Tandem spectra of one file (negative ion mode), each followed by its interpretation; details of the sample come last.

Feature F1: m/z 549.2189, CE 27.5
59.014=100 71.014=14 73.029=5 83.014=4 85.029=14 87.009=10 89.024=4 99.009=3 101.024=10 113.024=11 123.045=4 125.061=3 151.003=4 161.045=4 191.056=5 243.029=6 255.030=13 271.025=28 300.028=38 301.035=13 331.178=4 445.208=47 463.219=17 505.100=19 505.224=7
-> Precursor loses C3H2O3 to 463.219. Formula candidates: C24H37O14- (91% of fragment height). Under C24H37O14-: fragment formulas: 463.219 C21H35O11-, 445.208 C21H33O10-, 301.035 C15H9O7-, 243.029 C13H7O5-, 191.056 C7H11O6-, 161.045 C6H9O5-, 123.045 C7H7O2-, 113.024 C5H5O3-, 101.024 C4H5O3-, 87.009 C3H3O3-, 85.029 C4H5O2-, 73.029 C3H5O2-, 71.014 C3H3O2-, 59.014 C2H3O2-. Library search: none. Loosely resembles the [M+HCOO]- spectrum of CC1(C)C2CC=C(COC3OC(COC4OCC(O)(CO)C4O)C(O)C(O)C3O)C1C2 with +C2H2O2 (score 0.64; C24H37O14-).

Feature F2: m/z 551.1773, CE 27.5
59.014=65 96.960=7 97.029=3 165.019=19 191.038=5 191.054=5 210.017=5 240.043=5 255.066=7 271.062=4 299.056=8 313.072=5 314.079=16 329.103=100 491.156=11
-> Tentative composition C26H31O13-. Estimated probability 0.57.
Peaks:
- 59.014: C2H3O2-
- 165.019: C8H5O4-
- 255.066: C15H11O4-
- 299.056: C16H11O6-
- 313.072: C17H13O6-
- 314.079: C17H14O6-•
- 329.103: C18H17O6-
- 491.156: C24H27O11- (loss of C2H4O2)

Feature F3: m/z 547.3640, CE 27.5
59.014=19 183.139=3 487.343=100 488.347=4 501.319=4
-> [M+CH3COO]- of C30H48O5; a weak lead is euscaphic acid, CC1CCC2(C(=O)O)CCC3(C)C(=CCC4C5(C)CC(O)C(O)C(C)(C)C5CCC43C)C2C1(C)O or something close to it. Class: Prenol lipids. Estimated probability 0.61.
Structure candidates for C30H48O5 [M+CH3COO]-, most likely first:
- euscaphic acid, CC1CCC2(C(=O)O)CCC3(C)C(=CCC4C5(C)CC(O)C(O)C(C)(C)C5CCC43C)C2C1(C)O (36%)
- uncaric acid, CC1CCC2(C(=O)O)CCC3(C)C(=CCC4C5(C)CCC(O)C(C)(C)C5C(O)CC43C)C2C1(C)O (9%)
- something else (55%)
Peaks:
- 59.014: C2H3O2-
- 487.343: C30H47O5- (loss of C2H4O2)

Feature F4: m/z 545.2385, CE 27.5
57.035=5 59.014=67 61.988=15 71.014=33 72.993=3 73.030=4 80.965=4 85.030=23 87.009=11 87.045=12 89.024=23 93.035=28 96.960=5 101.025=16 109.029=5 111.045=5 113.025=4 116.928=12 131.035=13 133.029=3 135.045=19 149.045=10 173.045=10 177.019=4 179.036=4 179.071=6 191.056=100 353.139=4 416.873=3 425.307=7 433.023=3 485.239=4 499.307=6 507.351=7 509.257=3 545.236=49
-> Formula candidates: C29H37O10- (82% of fragment height). Under C29H37O10-: fragment formulas: 191.056 C7H11O6-, 179.071 C10H11O3-, 177.019 C9H5O4-, 173.045 C7H9O5-, 149.045 C5H9O5-, 135.045 C8H7O2-, 131.035 C5H7O4-, 113.025 C5H5O3-, 111.045 C6H7O2-, 109.029 C6H5O2-, 101.025 C4H5O3-, 93.035 C6H5O-, 89.024 C3H5O3-, 87.045 C4H7O2-, 87.009 C3H3O3-, 85.030 C4H5O2-, 73.030 C3H5O2-, 71.014 C3H3O2-, 59.014 C2H3O2-, 57.035 C3H5O-. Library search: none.

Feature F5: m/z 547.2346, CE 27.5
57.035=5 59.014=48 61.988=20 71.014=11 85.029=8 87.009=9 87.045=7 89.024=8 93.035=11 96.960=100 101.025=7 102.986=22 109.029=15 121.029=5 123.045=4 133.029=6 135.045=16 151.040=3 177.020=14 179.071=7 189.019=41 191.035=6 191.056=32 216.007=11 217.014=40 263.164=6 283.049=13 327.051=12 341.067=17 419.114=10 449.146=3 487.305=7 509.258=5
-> Small ions: 109.029 C6H5O2-, 101.025 C4H5O3-, 93.035 C6H5O-, 89.024 C3H5O3-, 87.045 C4H7O2-, 87.009 C3H3O3-, 85.029 C4H5O2-, 71.014 C3H3O2-, 59.014 C2H3O2-, 57.035 C3H5O-. No confident formula. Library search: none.

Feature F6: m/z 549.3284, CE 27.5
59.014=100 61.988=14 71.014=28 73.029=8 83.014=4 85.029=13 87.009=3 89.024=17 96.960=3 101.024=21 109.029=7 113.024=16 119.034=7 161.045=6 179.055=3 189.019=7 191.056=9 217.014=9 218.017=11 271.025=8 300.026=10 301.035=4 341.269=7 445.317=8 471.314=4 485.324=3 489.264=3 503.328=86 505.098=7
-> Small ions: 161.045 C6H9O5-, 113.024 C5H5O3-, 109.029 C6H5O2-, 101.024 C4H5O3-, 89.024 C3H5O3-, 85.029 C4H5O2-, 73.029 C3H5O2-, 71.014 C3H3O2-, 59.014 C2H3O2-. No confident formula. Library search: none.

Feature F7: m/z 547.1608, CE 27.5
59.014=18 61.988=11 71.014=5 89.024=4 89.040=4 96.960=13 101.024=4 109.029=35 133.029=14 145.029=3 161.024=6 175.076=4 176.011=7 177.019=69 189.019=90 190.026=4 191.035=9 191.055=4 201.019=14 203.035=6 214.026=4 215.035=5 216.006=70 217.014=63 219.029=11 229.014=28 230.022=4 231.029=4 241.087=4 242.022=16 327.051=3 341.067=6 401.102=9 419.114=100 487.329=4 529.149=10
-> Tentative composition C30H27O10-. Estimated probability 0.59.
Peaks:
- 59.014: C2H3O2-
- 71.014: C3H3O2-
- 109.029: C6H5O2-
- 133.029: C8H5O2-
- 161.024: C9H5O3-
- 175.076: C11H11O2-
- 177.019: C9H5O4-
- 191.035: C10H7O4-
- 203.035: C11H7O4-
- 215.035: C12H7O4-
- 219.029: C11H7O5-
- 341.067: C18H13O7-
- 401.102: C24H17O6- (loss of C6H10O4)
- 419.114: C24H19O7- (loss of C6H8O3)
- 529.149: C30H25O9- (loss of H2O)

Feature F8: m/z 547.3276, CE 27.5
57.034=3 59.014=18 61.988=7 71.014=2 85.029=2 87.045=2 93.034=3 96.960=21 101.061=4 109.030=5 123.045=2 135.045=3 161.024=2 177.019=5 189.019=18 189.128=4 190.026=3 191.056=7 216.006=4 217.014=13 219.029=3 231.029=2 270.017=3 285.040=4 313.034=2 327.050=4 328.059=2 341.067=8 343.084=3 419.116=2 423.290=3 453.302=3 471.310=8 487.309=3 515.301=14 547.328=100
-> Precursor loses CH4O to 515.301. Small ions: 123.045 C7H7O2-, 109.030 C6H5O2-, 101.061 C5H9O2-, 93.034 C6H5O-, 87.045 C4H7O2-, 85.029 C4H5O2-, 71.014 C3H3O2-, 59.014 C2H3O2-, 57.034 C3H5O-. No confident formula. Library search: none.

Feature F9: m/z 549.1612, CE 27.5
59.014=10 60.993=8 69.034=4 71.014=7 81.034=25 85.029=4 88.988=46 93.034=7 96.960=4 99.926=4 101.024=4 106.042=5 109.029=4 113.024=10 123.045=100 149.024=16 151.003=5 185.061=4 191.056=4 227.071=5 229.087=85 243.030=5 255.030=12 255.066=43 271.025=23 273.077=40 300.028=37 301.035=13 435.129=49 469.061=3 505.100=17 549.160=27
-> Tentative composition C26H29O13-. Estimated probability 0.82.
Peaks:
- 59.014: C2H3O2-
- 60.993: CHO3-
- 71.014: C3H3O2-
- 81.034: C5H5O-
- 85.029: C4H5O2-
- 88.988: C2HO4-
- 93.034: C6H5O-
- 109.029: C6H5O2-
- 113.024: C5H5O3-
- 123.045: C7H7O2-
- 149.024: C8H5O3-
- 191.056: C7H11O6-
- 227.071: C14H11O3-
- 229.087: C14H13O3-
- 243.030: C13H7O5-
- 255.066: C15H11O4-
- 273.077: C15H13O5-
- 300.028: C15H8O7-•
- 301.035: C15H9O7-
- 435.129: C21H23O10- (loss of C5H6O3)
- 505.100: C23H21O13- (loss of C3H8)
- 549.160: precursor

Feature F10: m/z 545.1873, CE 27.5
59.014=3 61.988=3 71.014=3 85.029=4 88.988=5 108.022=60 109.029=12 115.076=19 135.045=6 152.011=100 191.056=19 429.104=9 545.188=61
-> Formula candidates: C24H33O14- (97% of fragment height). Under C24H33O14-: fragment formulas: 429.104 C18H21O12-, 191.056 C7H11O6-, 135.045 C8H7O2-, 115.076 C6H11O2-, 109.029 C6H5O2-, 88.988 C2HO4-, 85.029 C4H5O2-. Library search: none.

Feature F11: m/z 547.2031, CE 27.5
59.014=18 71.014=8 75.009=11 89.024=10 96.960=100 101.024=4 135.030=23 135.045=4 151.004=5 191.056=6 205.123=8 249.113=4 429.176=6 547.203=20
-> Small ions: 89.024 C3H5O3-, 75.009 C2H3O3-, 71.014 C3H3O2-, 59.014 C2H3O2-. No confident formula. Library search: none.

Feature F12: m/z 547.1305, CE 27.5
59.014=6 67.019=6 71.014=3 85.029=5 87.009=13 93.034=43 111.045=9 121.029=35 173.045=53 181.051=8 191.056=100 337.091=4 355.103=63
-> Formula candidates: C22H27O16- (98% of fragment height). Top candidate: [M-H]- of C22H28O16. Under C22H27O16-: main product ions: 355.103 C16H19O9-, 191.056 C7H11O6-, 181.051 C9H9O4-, 173.045 C7H9O5-, 121.029 C7H5O2-, 111.045 C6H7O2-, 93.034 C6H5O-, 87.009 C3H3O3-, 85.029 C4H5O2-, 67.019 C4H3O-, 59.014 C2H3O2-. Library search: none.

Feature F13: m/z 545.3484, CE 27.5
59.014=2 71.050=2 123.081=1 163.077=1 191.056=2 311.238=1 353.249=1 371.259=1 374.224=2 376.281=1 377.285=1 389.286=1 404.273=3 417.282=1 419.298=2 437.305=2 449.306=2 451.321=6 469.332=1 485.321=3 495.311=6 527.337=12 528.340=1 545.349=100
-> Ion C32H49O7-, likely [M-H]- of C32H50O7; structure open. Estimated probability 0.89.
Structure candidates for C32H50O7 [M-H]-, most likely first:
- COC(=O)CC1(C)C(C(C)(C)C(=O)OC)CCC2(C)C1CC=C1C3C(C(=O)O)(CCC(C)C3(C)O)CCC12C (in silico) (8%)
- CC1CCC2(CC(=O)O)CCC3(C)C(=CCC4C5(C)CCC(O)C(CO)(CC(=O)O)C5CCC43C)C2C1(C)O (4%)
- COC(=O)C12CCC3(C)C(=CCC4C5(C)CC(O)(C(=O)OC)C(C)(C)C5CCC43C)C1C(C)(O)C(C)CC2O (3%)
- something else (85%)
Peaks:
- 59.014: C2H3O2-
- 71.050: C4H7O-
- 123.081: C8H11O-
- 163.077: C10H11O2-
- 191.056: C7H11O6-
- 311.238: C22H31O-
- 353.249: C24H33O2- (loss of C8H16O5)
- 371.259: C24H35O3- (loss of C8H14O4)
- 377.285: C27H37O- (loss of C5H12O6)
- 437.305: C29H41O3- (loss of C3H8O4)
- 449.306: C30H41O3- (loss of C2H8O4)
- 451.321: C30H43O3- (loss of C2H6O4)
- 469.332: C30H45O4- (loss of C2H4O3)
- 495.311: C31H43O5- (loss of CH6O2)
- 527.337: C32H47O6- (loss of H2O)
- 545.349: precursor

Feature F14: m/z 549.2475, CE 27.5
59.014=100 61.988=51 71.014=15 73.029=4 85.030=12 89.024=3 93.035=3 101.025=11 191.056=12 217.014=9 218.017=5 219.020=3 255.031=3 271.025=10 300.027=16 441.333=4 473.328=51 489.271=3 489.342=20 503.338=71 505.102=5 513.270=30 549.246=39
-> Small ions: 101.025 C4H5O3-, 85.030 C4H5O2-, 71.014 C3H3O2-, 59.014 C2H3O2-. No confident formula. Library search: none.

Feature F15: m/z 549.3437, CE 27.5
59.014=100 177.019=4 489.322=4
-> Tentative composition C31H49O8-. Estimated probability 0.62.
Peaks:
- 59.014: C2H3O2-
- 177.019: C9H5O4-

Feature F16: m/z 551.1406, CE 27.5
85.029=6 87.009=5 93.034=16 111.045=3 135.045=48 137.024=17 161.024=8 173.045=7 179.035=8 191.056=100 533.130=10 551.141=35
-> Formula candidates: C25H27O14- (100% of fragment height); C26H23N4O10- (100% of fragment height). Top candidate: [M-H]- of C25H28O14. Under C25H27O14-: peaks explained: 533.130 C25H25O13-, 191.056 C7H11O6-, 179.035 C9H7O4-, 173.045 C7H9O5-, 161.024 C9H5O3-, 137.024 C7H5O3-, 135.045 C8H7O2-, 93.034 C6H5O-, 87.009 C3H3O3-, 85.029 C4H5O2-. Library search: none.

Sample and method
Source given for the study: Nerium oleander
MS platform: Q Exactive
Data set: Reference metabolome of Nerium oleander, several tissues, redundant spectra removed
